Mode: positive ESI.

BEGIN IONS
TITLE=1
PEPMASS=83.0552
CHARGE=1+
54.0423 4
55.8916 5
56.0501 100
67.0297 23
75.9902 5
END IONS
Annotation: Unassigned. Eluted at 805 s.

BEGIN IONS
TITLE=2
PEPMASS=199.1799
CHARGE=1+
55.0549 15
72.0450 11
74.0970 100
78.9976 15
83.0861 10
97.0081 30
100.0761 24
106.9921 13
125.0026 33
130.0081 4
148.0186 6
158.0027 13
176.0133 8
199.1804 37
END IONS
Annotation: Ion C11H23N2O+, likely [M+H]+ of C11H22N2O; structure open. Estimated probability 0.76. Eluted at 805 s.
Peak formulas, by exact mass: 199.1804 = C11H23N2O+ (precursor); 100.0761 = C5H10NO+ loss of C6H13N; 83.0861 = C6H11+ loss of C5H12N2O; 74.0970 = C4H12N+ loss of C7H11NO; 72.0450 = C3H6NO+ loss of C8H17N; 55.0549 = C4H7+ loss of C7H16N2O
Structure candidates for C11H22N2O [M+H]+, most likely first: 3-cyclohexyl-1,1-diethylurea, CCN(CC)C(=O)NC1CCCCC1 51%; something else 49%

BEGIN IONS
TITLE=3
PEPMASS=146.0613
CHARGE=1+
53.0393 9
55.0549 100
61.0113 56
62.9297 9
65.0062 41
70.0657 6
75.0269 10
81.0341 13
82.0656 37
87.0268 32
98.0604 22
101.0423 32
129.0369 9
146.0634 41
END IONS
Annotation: Ion C6H12NOS+, likely [M+H]+ of C6H11NOS; structure open. Estimated probability 0.85. Eluted at 806 s.
Peak formulas, by exact mass: 146.0634 = C6H12NOS+ (precursor); 129.0369 = C6H9OS+ loss of NH3; 101.0423 = C5H9S+ loss of CH3NO; 98.0604 = C5H8NO+ loss of CH4S; 87.0268 = C4H7S+ loss of C2H5NO; 82.0656 = C5H8N+ loss of CH4OS; 81.0341 = C5H5O+ loss of CH7NS; 75.0269 = C3H7S+ loss of C3H5NO; 70.0657 = C4H8N+ loss of C2H4OS; 65.0062 = CH5OS+ loss of C5H7N; 61.0113 = C2H5S+ loss of C4H7NO; 55.0549 = C4H7+ loss of C2H5NOS; 53.0393 = C4H5+ loss of C2H7NOS

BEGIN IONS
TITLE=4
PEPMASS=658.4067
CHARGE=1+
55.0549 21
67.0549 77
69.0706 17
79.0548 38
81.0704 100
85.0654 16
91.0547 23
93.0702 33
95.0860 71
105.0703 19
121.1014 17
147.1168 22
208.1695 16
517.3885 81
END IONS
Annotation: Tentative composition C34H61NO9P+. Estimated probability 0.55. Eluted at 808 s.
Peak formulas, by exact mass: 517.3885 = C32H53O5+ loss of C2H8NO4P; 208.1695 = C13H22NO+; 147.1168 = C11H15+; 121.1014 = C9H13+; 105.0703 = C8H9+; 95.0860 = C7H11+; 93.0702 = C7H9+; 91.0547 = C7H7+; 85.0654 = C5H9O+; 81.0704 = C6H9+; 79.0548 = C6H7+; 69.0706 = C5H9+; 67.0549 = C5H7+; 55.0549 = C4H7+

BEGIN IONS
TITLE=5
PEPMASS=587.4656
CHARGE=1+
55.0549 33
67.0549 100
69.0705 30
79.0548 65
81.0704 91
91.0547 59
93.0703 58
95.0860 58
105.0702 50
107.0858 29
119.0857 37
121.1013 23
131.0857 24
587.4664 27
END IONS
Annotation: Tentative composition C37H63O5+. Eluted at 809 s.
Peak formulas, by exact mass: 587.4664 = C37H63O5+ (precursor); 131.0857 = C10H11+; 121.1013 = C9H13+; 119.0857 = C9H11+; 107.0858 = C8H11+; 105.0702 = C8H9+; 95.0860 = C7H11+; 93.0703 = C7H9+; 91.0547 = C7H7+; 81.0704 = C6H9+; 79.0548 = C6H7+; 69.0705 = C5H9+; 67.0549 = C5H7+; 55.0549 = C4H7+

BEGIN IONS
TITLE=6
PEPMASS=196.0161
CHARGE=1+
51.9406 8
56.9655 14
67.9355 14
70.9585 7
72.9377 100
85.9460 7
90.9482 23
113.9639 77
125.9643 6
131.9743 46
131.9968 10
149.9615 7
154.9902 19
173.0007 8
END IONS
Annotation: Likely inorganic or metal-containing ion. Estimated probability 0.80. Eluted at 809 s.

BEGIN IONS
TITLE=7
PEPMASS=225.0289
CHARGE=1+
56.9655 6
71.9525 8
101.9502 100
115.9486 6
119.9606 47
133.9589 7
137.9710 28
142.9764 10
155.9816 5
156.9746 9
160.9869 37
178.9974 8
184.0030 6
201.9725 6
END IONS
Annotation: Likely inorganic or metal-containing ion. Estimated probability 0.80. Eluted at 810 s.

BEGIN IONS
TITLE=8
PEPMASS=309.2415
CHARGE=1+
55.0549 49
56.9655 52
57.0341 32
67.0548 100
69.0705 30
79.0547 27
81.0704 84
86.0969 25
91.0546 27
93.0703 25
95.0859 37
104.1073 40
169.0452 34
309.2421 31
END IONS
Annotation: By mass alone: 104.1073 C5H14NO+, 95.0859 C7H11+, 93.0703 C7H9+, 91.0546 C7H7+, 86.0969 C5H12N+, 81.0704 C6H9+, 79.0547 C6H7+, 69.0705 C5H9+, 67.0548 C5H7+, 57.0341 C3H5O+, 55.0549 C4H7+. Eluted at 810 s.

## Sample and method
Species: Arabidopsis thaliana
Acquired on: Q Exactive
Study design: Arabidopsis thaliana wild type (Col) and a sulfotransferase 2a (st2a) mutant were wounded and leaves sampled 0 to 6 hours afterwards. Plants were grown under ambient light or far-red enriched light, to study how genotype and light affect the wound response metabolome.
Extract: methanol-water (1:1)
Genotype: wild type (Col)
Method: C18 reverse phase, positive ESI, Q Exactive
Time: 0 h after wounding
Setting: ambient light
Treatment: wounding
Material: leaves
Project: Athaliana WT mutant 0-6h positive mode
